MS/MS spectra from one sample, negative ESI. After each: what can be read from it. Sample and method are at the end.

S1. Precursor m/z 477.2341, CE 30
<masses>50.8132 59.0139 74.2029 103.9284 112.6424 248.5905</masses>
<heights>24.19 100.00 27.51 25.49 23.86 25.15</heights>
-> Tentative composition C22H37O11-. This scan alone may not settle the call. Much of the strong signal is not assigned to this ion. The spectrum may be mixed. Observed at 18.8 min.

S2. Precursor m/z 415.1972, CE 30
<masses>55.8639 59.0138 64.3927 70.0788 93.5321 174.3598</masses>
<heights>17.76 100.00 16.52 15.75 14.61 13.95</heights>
<label>"" "C2H3O2-" "" "" "" ""</label>
-> Composition C20H31O9-; not identified further. This scan alone may not settle the call. The spectrum may be mixed. Observed at 18.8 min.

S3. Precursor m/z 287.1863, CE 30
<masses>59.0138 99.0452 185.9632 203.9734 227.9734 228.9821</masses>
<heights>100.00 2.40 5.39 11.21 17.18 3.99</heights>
<label>"C2H3O2-" "" "" "" "" ""</label>
-> Tentative composition C15H27O5-. This ion alone may not settle the call. The spectrum may be mixed. Observed at 18.8 min.

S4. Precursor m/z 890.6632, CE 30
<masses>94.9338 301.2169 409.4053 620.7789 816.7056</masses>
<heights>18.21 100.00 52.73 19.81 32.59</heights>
<label>"" "C20H29O2-" "C27H53O2-" "" ""</label>
-> Tentative composition C52H93NO8P-. Observed at 18.8 min.

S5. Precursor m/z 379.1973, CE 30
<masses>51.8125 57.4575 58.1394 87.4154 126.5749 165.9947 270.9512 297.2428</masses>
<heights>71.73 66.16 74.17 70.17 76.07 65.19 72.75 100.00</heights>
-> Tentative composition C17H31O9-. This scan alone may not settle the call. Much of the strong signal is not assigned to this ion. Observed at 18.8 min.

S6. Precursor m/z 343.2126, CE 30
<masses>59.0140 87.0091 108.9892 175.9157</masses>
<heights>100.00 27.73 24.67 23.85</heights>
<label>"C2H3O2-" "C3H3O3-" "" ""</label>
-> Tentative composition C18H31O6-. The spectrum may be mixed. Observed at 18.8 min.

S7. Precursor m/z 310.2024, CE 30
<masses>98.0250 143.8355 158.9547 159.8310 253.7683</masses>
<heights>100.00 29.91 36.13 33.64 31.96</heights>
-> Tentative composition C17H28NO4-. This scan alone may not settle the call. Much of the strong signal is not assigned to this ion. Observed at 18.8 min.

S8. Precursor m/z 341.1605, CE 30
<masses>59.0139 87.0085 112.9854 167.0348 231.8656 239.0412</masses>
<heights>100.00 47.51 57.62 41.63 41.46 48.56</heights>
<label>"C2H3O2-" "C3H3O3-" "" "C8H7O4-" "" ""</label>
-> Tentative composition C17H25O7-. This scan alone may not settle the call. The spectrum may be mixed. Observed at 18.8 min.

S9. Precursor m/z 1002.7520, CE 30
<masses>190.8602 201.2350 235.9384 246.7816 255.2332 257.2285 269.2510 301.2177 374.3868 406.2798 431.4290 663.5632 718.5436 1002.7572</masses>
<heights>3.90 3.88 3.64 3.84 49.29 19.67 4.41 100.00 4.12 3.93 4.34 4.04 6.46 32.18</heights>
<label>"" "" "" "" "C16H31O2-" "" "" "C20H29O2-" "" "" "" "" "" "C59H105NO9P- (precursor)"</label>
-> Likely formula C59H106NO9P ([M-H]-, ion C59H105NO9P-). Class: Glycerophospholipids. Observed at 18.8 min.
Chance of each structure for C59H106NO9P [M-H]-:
CCC=CCC=CCC=CCC=CCC=CCCCC(=O)OC(COC(=O)CCCCCCCCCCCCCCC)COP(=O)(O)OCCNC(=O)CCCCCCCCCCCCCCCCC: 0.20
CCC=CCC=CCC=CCC=CCC=CCCCC(=O)OCC(COP(=O)(O)OCCNC(=O)CCCCCCCCCCCCCCCCC)OC(=O)CCCCCCCCCCCCCCC: 0.06
other: 0.74

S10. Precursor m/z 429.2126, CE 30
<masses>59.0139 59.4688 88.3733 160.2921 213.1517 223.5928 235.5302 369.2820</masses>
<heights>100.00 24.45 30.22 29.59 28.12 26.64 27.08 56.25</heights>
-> Tentative composition C21H33O9-. This scan alone may not settle the call. Much of the strong signal is not assigned to this ion. The spectrum may be mixed. Observed at 18.8 min.

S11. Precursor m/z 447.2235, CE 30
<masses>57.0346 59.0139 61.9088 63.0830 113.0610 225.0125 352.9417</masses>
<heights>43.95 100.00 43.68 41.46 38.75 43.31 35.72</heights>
<label>"C3H5O-" "C2H3O2-" "" "" "C6H9O2-" "" ""</label>
-> Tentative composition C21H35O10-. Observed at 18.8 min.

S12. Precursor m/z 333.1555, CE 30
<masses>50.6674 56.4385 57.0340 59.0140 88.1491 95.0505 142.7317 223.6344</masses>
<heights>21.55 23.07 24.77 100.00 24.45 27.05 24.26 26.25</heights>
<label>"" "" "C3H5O-" "C2H3O2-" "" "C6H7O-" "" ""</label>
-> Tentative composition C15H25O8-. This scan alone may not settle the call. Observed at 18.9 min.

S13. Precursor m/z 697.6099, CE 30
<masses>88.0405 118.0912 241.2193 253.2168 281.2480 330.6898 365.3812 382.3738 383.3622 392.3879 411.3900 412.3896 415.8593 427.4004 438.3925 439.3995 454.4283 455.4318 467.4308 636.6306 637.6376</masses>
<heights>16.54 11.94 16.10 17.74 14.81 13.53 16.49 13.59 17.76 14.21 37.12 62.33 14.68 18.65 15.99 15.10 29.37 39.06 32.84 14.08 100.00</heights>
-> Reads as inorganic or metal-containing ion. This scan alone may not settle the call. The spectrum may be mixed. Observed at 18.9 min.

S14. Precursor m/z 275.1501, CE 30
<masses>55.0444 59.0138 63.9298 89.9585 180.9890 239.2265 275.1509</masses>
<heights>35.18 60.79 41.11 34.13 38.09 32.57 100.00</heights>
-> Composition C13H23O6-; not identified further. This scan alone may not settle the call. Much of the strong signal is not assigned to this ion. Observed at 18.9 min.

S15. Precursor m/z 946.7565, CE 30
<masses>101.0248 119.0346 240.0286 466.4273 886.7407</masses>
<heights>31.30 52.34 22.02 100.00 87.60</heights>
<label>"C4H5O3-" "C4H7O4-" "" "C29H56NO3-" ""</label>
-> Likely the lipid HexCer 45:0;O4 (C51H101NO10, [M+CH3COO]-). Observed at 18.9 min.

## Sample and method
Acquired on: Thermo Orbitrap ID-X Tribrid
Study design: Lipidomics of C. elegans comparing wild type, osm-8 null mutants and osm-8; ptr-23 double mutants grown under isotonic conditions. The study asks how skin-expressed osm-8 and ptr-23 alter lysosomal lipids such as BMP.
Run type: pooled QC
Method: negative mode lipidomics, C18
Run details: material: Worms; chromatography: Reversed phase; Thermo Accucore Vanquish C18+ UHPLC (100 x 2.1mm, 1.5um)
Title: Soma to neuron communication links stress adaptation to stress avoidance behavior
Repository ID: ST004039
